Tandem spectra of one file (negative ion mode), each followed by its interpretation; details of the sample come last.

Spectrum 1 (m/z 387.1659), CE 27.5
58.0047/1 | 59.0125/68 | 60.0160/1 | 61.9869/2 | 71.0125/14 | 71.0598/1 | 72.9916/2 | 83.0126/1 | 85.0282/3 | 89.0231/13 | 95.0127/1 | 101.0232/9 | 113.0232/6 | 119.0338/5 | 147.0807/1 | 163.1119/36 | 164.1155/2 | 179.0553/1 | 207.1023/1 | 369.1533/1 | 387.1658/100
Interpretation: Tentative composition C18H27O9-. The call may need more than this one scan.

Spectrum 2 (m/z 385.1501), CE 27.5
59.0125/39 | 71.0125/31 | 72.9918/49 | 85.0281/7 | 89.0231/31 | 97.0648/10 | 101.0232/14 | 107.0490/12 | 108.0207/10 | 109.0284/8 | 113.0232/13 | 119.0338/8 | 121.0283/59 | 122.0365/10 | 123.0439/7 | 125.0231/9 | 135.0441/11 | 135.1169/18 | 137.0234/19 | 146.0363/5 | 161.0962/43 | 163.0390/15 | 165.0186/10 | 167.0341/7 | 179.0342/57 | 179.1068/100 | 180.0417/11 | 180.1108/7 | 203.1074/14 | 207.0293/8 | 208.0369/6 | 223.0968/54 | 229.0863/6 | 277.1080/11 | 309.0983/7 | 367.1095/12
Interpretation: Ion C18H25O9-, likely [M-H]- of C18H26O9; structure open.

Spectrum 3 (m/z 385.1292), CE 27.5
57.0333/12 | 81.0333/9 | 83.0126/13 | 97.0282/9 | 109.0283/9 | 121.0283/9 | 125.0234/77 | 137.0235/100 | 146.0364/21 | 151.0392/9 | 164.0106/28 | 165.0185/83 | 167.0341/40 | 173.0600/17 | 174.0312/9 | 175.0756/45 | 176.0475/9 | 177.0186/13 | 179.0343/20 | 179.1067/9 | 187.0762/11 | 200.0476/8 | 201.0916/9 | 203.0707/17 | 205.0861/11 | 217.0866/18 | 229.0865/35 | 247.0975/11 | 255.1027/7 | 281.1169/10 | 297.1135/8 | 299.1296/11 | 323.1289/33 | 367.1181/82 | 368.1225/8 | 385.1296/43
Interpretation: Losses from the precursor: H2O to 367.1181, C3H2O3 to 299.1296.

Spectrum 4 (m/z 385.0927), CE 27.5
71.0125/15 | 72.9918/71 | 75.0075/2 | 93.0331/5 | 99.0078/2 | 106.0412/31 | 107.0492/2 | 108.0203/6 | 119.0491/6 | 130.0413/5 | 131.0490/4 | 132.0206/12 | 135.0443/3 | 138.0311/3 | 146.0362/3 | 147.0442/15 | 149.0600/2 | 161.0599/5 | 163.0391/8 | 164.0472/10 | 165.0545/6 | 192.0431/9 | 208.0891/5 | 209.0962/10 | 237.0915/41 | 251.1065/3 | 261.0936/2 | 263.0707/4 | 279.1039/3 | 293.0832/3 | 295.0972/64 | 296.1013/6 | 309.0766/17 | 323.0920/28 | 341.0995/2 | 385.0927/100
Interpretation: Ion C20H17O8-, likely [M-H]- of C20H18O8; structure open. Estimated probability 0.96.
Assigned peaks: 135.0443 C8H7O2-; 161.0599 C10H9O2-; 163.0391 C9H7O3-; 164.0472 C9H8O3-•; 192.0431 C10H8O4-•; 237.0915 C16H13O2- (loss of C4H4O6); 263.0707 C17H11O3- (loss of C3H6O5); 295.0972 C18H15O4- (loss of C2H2O4); 309.0766 C18H13O5- (loss of C2H4O3); 323.0920 C19H15O5- (loss of CH2O3); 385.0927 precursor

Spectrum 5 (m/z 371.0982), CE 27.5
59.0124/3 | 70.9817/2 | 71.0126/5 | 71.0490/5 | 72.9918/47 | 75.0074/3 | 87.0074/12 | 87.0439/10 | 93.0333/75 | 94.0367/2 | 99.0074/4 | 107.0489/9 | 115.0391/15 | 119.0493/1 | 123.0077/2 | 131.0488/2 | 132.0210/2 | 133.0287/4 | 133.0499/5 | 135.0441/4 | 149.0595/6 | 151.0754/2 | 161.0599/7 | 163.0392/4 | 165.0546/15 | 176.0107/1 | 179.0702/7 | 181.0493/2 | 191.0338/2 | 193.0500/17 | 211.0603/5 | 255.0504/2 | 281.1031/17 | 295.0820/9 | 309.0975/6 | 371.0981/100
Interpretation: Ion C16H19O10-, likely [M-H]- of C16H20O10; structure open.

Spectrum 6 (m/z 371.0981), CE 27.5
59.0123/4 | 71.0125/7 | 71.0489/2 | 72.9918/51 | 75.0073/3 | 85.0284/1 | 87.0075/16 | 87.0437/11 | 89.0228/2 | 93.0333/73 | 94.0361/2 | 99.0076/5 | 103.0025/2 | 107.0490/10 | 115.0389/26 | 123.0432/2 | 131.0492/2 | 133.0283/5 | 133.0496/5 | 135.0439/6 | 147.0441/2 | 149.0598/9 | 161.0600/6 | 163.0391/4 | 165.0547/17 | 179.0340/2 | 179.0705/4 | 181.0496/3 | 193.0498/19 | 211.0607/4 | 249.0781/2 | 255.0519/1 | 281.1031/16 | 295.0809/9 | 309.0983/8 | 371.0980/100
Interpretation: Ion C16H19O10-, likely [M-H]- of C16H20O10; structure open.

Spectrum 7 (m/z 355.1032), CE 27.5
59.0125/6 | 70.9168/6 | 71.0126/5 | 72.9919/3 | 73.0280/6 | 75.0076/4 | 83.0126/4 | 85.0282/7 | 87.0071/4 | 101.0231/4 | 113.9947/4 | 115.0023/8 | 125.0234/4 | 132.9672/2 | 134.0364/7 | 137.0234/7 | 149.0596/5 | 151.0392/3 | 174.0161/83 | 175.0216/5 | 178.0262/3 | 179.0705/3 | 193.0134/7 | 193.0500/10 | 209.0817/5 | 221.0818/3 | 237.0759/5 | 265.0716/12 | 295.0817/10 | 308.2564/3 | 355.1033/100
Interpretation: Tentative composition C16H19O9-. The call may need more than this one scan. Estimated probability 0.66.
Assigned peaks: 125.0234 C6H5O3-; 174.0161 C6H6O6-•; 193.0134 C9H5O5- (loss of C7H14O4); 193.0500 C10H9O4- (loss of C6H10O5); 209.0817 C11H13O4- (loss of C5H6O5); 237.0759 C12H13O5- (loss of C4H6O4); 265.0716 C13H13O6- (loss of C3H6O3); 295.0817 C14H15O7- (loss of C2H4O2); 355.1033 precursor

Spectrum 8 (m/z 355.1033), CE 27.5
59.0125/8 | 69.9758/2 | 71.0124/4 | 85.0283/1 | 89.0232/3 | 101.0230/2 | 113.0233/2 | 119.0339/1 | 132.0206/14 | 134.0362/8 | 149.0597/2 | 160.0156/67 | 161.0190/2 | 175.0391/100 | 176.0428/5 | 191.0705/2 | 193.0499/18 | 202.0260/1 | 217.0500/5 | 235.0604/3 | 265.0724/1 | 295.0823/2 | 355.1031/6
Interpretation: Tentative composition C16H19O9-. The call may need more than this one scan. Estimated probability 0.70.
Assigned peaks: 175.0391 C10H7O3- (loss of C6H12O6); 193.0499 C10H9O4- (loss of C6H10O5); 217.0500 C12H9O4- (loss of C4H10O5); 355.1031 precursor

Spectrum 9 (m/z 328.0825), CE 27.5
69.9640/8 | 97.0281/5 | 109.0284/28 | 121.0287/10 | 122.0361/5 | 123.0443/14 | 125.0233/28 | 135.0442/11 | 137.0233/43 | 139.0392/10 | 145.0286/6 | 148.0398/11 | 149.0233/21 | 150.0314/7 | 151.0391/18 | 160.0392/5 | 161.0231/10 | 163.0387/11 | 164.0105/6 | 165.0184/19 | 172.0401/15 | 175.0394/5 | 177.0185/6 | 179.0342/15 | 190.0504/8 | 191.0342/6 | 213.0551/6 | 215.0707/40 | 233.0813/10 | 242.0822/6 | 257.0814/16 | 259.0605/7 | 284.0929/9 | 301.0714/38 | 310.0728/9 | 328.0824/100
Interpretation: Ion C17H14NO6-, likely [M-H]- of C17H15NO6; structure open. Estimated probability 0.99.
Assigned peaks: 121.0287 C7H5O2-; 123.0443 C7H7O2-; 135.0442 C8H7O2- (loss of C9H7NO4); 139.0392 C7H7O3- (loss of C10H7NO3); 145.0286 C9H5O2- (loss of C8H9NO4); 148.0398 C8H6NO2- (loss of C9H8O4); 150.0314 C8H6O3-•; 151.0391 C8H7O3- (loss of C9H7NO3); 165.0184 C8H5O4- (loss of C9H9NO2); 172.0401 C10H6NO2- (loss of C7H8O4); 175.0394 C10H7O3- (loss of C7H7NO3); 177.0185 C9H5O4- (loss of C8H9NO2); 179.0342 C9H7O4- (loss of C8H7NO2); 190.0504 C10H8NO3- (loss of C7H6O3); 191.0342 C10H7O4- (loss of C7H7NO2); 213.0551 C13H9O3- (loss of C4H5NO3); 215.0707 C13H11O3- (loss of C4H3NO3); 242.0822 C14H12NO3- (loss of C3H2O3); 257.0814 C15H13O4- (loss of C2HNO2); 259.0605 C14H11O5- (loss of C3H3NO); 284.0929 C16H14NO4- (loss of CO2); 301.0714 C16H13O6- (loss of HCN); 310.0728 C17H12NO5- (loss of H2O); 328.0824 precursor

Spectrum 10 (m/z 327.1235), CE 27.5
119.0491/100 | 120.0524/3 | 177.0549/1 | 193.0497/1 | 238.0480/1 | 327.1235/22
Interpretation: Ion C19H19O5-, likely [M-H]- of C19H20O5; structure open.

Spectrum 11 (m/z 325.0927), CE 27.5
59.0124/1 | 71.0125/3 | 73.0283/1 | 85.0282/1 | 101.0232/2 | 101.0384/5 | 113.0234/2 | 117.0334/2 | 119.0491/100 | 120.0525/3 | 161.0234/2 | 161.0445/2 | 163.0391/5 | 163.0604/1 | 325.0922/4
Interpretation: Tentative composition C15H17O8-. The call may need more than this one scan.

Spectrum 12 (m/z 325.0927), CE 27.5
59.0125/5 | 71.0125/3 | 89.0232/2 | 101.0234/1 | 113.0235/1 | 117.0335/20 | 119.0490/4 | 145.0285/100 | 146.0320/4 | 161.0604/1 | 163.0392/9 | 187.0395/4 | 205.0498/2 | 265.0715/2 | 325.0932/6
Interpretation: Tentative composition C15H17O8-. The call may need more than this one scan. Estimated probability 0.74.
Assigned peaks: 145.0285 C9H5O2- (loss of C6H12O6); 163.0392 C9H7O3- (loss of C6H10O5); 325.0932 precursor
Chance of each structure for C15H18O8 [M-H]-: O=C(O)C(=Cc1ccccc1)OC1OC(CO)C(O)C(O)C1O 16%; none of these 84%

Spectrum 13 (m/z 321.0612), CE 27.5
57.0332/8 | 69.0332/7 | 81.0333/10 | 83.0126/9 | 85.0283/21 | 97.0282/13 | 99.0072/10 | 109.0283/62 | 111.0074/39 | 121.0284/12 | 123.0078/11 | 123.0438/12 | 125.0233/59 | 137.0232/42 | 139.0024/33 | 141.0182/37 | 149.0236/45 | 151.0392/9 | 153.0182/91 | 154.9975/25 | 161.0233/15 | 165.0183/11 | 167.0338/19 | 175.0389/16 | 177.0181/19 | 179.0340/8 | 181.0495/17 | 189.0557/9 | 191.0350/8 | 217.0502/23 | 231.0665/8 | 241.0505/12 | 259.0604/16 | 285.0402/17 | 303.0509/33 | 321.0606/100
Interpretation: Ion C15H13O8-, likely [M-H]- of C15H14O8; structure open.

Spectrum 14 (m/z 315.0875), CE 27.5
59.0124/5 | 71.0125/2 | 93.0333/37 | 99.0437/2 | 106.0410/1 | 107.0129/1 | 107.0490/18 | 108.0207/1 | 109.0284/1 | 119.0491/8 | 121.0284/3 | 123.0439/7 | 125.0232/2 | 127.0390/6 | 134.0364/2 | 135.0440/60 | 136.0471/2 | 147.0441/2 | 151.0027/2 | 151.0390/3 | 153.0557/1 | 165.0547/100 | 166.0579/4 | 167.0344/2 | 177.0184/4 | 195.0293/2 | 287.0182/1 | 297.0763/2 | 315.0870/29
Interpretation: Tentative composition C17H15O6-.

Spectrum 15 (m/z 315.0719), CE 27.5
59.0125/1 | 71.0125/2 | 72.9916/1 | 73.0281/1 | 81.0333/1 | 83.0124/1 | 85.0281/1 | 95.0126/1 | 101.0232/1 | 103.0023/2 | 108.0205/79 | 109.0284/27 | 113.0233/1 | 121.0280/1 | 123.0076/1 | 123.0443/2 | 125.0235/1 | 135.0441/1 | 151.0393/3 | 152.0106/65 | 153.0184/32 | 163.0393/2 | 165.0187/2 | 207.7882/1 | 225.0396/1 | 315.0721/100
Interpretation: Tentative composition C13H15O9-. The call may need more than this one scan.

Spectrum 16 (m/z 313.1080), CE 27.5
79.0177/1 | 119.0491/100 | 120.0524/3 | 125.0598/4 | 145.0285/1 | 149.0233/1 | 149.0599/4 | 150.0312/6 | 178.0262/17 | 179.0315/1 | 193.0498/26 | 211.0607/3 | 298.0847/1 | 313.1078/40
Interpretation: Composition C18H17O5-; not identified further.

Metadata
Organism listed for the study: Cheniella glauca
MS platform: Q Exactive
Dataset: Reference metabolome of Cheniella glauca, several tissues, redundant spectra removed
